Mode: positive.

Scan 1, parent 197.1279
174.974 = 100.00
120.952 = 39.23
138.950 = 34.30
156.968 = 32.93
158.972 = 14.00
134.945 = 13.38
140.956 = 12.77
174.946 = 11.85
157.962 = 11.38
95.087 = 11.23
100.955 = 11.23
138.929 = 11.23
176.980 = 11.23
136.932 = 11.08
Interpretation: No confident formula. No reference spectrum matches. Retention time: 0.7 min.

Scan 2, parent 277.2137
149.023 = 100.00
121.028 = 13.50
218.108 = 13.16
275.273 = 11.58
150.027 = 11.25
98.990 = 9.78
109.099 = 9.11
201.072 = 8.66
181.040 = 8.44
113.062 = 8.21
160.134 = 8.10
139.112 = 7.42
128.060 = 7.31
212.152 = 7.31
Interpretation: Ion formula C18H29O2+; adduct and structure open. A better scan would help confirm this. Some main peaks are unassigned, so the spectrum may be mixed. Retention time: 7.5 min.

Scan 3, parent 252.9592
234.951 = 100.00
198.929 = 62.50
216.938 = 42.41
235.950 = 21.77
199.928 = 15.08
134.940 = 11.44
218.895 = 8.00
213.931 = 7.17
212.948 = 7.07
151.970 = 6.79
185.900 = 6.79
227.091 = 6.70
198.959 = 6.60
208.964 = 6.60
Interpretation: Reads as inorganic or metal-containing ion. A better scan would help confirm this. Retention time: 2.1 min.

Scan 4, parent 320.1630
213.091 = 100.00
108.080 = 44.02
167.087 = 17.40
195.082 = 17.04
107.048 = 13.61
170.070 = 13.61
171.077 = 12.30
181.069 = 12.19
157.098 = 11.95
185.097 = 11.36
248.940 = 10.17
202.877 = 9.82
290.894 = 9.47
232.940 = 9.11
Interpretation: Ranked ion formulas (unconfirmed): C13H26N3O4S+ 0.08. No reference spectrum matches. Retention time: 4.4 min.

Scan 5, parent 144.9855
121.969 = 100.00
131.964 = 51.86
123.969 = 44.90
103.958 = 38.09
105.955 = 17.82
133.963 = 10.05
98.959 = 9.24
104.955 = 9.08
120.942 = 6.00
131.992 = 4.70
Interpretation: Reads as inorganic or metal-containing ion. Retention time: 9.6 min.

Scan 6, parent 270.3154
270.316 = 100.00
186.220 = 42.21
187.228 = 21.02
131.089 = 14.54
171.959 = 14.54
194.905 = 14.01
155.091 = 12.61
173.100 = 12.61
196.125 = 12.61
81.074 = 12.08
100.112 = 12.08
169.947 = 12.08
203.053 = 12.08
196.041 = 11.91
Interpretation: Ion formula probably C18H40N+. Some main peaks are unassigned, so the spectrum may be mixed. Retention time: 6.1 min.

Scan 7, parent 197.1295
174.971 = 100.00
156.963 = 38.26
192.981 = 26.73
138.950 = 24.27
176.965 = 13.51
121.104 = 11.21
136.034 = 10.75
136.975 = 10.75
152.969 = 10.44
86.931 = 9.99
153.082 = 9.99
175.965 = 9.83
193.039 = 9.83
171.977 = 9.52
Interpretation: No confident formula. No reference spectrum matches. Retention time: 5.5 min.

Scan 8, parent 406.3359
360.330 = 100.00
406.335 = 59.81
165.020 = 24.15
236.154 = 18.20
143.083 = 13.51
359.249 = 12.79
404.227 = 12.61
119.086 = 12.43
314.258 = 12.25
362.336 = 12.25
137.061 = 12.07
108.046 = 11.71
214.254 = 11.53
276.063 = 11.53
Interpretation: Mass differences fit CH2O2 to 360.330. Ranked ion formulas (unconfirmed): C22H48NO3S+ 0.11. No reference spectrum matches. Retention time: 8.7 min.

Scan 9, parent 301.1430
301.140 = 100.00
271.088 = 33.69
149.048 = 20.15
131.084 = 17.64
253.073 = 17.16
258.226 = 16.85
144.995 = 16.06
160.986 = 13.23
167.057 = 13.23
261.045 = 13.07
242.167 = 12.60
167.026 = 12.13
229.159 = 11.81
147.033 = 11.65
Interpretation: Ion formula probably C16H22NaO4+. Another ion of the same compound would help confirm this. Some main peaks are unassigned, so the spectrum may be mixed. Retention time: 7.1 min.

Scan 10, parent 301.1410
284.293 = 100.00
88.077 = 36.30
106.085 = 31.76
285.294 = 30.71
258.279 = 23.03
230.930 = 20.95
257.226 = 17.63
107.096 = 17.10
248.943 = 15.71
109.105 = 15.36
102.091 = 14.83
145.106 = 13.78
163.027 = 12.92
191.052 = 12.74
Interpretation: Small ions: 106.085 C4H12NO2+, 88.077 C4H10NO+. No confident formula. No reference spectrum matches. Retention time: 5.9 min.

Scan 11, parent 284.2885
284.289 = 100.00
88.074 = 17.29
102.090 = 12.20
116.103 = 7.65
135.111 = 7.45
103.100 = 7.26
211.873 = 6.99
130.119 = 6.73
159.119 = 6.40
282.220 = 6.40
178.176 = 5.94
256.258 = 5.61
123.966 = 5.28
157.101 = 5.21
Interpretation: Mass differences fit C2H4 to 256.258. No confident formula. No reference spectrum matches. Retention time: 8.8 min.

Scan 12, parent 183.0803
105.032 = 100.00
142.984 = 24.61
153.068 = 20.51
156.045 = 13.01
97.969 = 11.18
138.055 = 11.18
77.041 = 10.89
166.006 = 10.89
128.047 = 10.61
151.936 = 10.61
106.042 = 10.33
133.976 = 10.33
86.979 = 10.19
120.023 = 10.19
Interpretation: Tentatively Benzophenone, O=C(c1ccccc1)c1ccccc1 (C13H10O, [M+H]+). Some main peaks are unassigned, so the spectrum may be mixed. Retention time: 5.7 min.

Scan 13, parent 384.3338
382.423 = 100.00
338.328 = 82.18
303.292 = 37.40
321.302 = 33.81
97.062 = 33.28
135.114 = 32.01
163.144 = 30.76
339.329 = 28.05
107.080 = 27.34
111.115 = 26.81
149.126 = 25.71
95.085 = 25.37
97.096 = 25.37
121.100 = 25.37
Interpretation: Mass differences fit CH2O2 to 338.328. Small ions: 111.115 C8H15+. No confident formula. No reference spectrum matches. Retention time: 8.8 min.

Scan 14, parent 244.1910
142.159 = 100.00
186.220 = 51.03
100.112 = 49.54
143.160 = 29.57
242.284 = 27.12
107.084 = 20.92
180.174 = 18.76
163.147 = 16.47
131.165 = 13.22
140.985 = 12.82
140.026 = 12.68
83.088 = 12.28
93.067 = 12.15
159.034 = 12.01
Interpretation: Ion formula probably C13H26NO3+. Some main peaks are unassigned, so the spectrum may be mixed. Retention time: 4.7 min.

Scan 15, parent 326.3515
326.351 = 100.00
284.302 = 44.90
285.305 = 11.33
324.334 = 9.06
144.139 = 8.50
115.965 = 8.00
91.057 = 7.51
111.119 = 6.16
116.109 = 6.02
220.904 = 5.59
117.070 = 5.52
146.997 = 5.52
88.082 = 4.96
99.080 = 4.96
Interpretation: Mass differences fit C3H6 to 284.302. Small ions: 117.070 C9H9+. No confident formula. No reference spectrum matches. Retention time: 9.5 min.

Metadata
Acquired on: maXis
Study design: Human breast milk was extracted with different solvents to compare extraction efficiency for untargeted metabolomics. Runs include blanks, dilution tests and solvent screen samples.
Sample: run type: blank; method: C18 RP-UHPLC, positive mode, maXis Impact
Title: Breast Milk metabolomics - Solvent Screen
